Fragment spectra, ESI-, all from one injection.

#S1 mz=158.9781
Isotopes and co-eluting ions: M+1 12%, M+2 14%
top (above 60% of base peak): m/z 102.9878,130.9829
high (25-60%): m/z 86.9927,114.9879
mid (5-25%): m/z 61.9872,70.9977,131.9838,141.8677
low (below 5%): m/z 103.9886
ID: Precursor loses CO to 130.9829, CO2 to 114.9879. No formula scored well. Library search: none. Retention time: 5.8 min. Energy setting: 30.

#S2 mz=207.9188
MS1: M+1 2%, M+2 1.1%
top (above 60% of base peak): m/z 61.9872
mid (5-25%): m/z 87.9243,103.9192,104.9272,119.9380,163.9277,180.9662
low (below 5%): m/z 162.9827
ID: Likely inorganic or metal-containing ion. Retention time: 5.8 min. Energy setting: 30.

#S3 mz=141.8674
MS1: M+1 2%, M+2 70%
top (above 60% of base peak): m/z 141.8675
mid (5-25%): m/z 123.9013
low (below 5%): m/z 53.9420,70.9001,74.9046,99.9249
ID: Likely inorganic or metal-containing ion. Retention time: 5.8 min. Energy setting: 30.

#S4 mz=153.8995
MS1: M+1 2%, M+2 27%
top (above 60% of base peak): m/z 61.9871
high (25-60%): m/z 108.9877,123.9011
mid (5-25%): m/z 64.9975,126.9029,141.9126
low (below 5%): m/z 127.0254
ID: Likely inorganic or metal-containing ion. Retention time: 5.8 min. Energy setting: 30.

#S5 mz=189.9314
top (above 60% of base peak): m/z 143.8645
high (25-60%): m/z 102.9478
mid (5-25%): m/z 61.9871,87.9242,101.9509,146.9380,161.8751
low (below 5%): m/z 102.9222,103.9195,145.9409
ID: Likely inorganic or metal-containing ion. The spectrum may be mixed. Retention time: 5.8 min. Energy setting: 30.

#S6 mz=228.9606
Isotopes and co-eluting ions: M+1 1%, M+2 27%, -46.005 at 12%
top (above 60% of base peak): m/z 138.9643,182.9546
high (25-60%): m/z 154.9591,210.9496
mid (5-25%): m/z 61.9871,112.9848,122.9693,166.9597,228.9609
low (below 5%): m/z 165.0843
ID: Likely inorganic or metal-containing ion. Retention time: 5.8 min. Energy setting: 30.

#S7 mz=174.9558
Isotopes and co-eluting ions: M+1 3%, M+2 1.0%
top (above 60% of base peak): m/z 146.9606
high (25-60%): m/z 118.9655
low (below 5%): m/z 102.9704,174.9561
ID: Likely inorganic or metal-containing ion. Retention time: 5.8 min. Energy setting: 30.

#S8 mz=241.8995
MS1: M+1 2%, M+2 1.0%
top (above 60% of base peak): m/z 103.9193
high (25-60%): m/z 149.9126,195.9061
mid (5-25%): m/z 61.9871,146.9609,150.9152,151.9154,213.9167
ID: Likely inorganic or metal-containing ion. Retention time: 5.8 min. Energy setting: 30.

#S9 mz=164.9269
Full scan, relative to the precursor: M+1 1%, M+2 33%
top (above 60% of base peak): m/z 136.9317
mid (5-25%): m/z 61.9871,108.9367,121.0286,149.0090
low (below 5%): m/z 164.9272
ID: Likely inorganic or metal-containing ion. Retention time: 5.8 min. Energy setting: 30.

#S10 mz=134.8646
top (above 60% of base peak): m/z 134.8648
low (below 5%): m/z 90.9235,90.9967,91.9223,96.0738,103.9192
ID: Likely inorganic or metal-containing ion. Retention time: 5.8 min. Energy setting: 30.

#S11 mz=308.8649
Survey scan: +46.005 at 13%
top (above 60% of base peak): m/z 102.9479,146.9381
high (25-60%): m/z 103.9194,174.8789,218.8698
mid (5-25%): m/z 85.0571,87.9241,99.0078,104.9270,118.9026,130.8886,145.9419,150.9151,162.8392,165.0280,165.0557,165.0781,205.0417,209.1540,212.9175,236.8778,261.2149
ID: Likely inorganic or metal-containing ion. Retention time: 5.8 min. Energy setting: 30.

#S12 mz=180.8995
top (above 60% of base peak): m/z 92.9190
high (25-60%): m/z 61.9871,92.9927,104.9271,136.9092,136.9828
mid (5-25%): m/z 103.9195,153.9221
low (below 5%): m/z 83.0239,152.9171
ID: Likely inorganic or metal-containing ion. The spectrum may be mixed. Retention time: 5.8 min. Energy setting: 30.

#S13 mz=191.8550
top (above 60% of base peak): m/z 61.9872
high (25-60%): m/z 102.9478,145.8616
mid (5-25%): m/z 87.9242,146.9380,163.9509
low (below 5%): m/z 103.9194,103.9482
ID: Likely inorganic or metal-containing ion. The spectrum may be mixed. Retention time: 5.8 min. Energy setting: 30.

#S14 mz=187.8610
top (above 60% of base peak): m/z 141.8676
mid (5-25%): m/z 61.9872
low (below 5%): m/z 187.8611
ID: Likely inorganic or metal-containing ion. Retention time: 5.8 min. Energy setting: 30.

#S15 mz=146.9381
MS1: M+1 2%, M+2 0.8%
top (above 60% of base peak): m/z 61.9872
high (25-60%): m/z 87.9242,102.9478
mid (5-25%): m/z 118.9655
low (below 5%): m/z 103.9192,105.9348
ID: Likely inorganic or metal-containing ion. Retention time: 5.8 min. Energy setting: 30.

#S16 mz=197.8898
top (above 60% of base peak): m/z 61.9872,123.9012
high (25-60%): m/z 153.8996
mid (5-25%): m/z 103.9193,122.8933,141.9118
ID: Likely inorganic or metal-containing ion. Retention time: 5.8 min. Energy setting: 30.

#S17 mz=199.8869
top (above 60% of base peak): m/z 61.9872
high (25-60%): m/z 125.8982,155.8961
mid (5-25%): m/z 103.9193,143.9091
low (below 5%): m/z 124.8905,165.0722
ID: Likely inorganic or metal-containing ion. Retention time: 5.8 min. Energy setting: 30.

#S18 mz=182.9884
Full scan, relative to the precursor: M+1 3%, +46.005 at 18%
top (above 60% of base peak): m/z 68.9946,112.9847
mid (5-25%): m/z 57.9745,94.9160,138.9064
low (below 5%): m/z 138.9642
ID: Likely inorganic or metal-containing ion. Retention time: 5.8 min. Energy setting: 30.

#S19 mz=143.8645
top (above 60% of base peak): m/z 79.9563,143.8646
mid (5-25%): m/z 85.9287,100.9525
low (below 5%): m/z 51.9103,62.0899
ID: Likely inorganic or metal-containing ion. The spectrum may be mixed. Retention time: 5.8 min. Energy setting: 30.

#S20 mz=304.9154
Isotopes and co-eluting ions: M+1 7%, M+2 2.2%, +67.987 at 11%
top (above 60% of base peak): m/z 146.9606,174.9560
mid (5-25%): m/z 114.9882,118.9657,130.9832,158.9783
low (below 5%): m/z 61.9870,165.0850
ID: Likely inorganic or metal-containing ion. Retention time: 5.8 min. Energy setting: 30.

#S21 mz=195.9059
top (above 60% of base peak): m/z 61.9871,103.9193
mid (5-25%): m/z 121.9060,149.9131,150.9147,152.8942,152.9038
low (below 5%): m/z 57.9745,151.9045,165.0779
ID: Likely inorganic or metal-containing ion. The spectrum may be mixed. Retention time: 5.8 min. Energy setting: 30.

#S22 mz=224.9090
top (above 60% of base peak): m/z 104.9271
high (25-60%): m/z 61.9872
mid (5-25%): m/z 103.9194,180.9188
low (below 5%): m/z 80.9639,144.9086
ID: Likely inorganic or metal-containing ion. Retention time: 5.8 min. Energy setting: 30.

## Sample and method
Organism or sample type: Homo sapiens
Mass spectrometer: Thermo Q Exactive Orbitrap
This injection: time: 24 h; treatment: normoxia (control); material: cultured cells; method: negative mode, reversed phase; strain: 5637 bladder cancer cell line; chromatography: Reversed phase; Acquity UPLC HSS T3 (150 x 2.1mm,1.8um)
Project: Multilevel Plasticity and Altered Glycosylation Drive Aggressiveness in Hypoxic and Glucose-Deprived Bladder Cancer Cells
